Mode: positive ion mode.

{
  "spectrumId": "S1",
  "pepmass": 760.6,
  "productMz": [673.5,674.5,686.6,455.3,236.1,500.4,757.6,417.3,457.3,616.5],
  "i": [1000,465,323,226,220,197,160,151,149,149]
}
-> Tentative composition C42H83NO8P+. It comes off at 1122 s.

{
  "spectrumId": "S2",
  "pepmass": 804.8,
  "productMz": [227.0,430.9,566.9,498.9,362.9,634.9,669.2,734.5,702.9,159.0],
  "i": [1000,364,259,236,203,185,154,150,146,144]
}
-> Probably not a sample metabolite as such: salt cluster ion, C11H9O19F6Na9K+. A better scan would help confirm this. It comes off at 1200 s.

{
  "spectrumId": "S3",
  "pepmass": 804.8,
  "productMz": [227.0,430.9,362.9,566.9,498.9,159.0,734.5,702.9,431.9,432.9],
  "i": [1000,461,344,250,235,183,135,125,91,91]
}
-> Probably not a sample metabolite as such: salt cluster ion, C11H9O19F6Na9K+. A better scan would help confirm this. It comes off at 1202 s.

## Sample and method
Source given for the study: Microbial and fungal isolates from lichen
Mass spectrometer: maXis
Study design: Microbial isolates (bacteria, fungi, cyanobacteria) were cultured from a Peltigera hymenina lichen on different agar media and extracted for LC-MS/MS. The data were co-networked with lichen scrape spectra to assign molecules to producer microbes.
Sample: material: agar culture extract
Study: Lichen isolates
Accession: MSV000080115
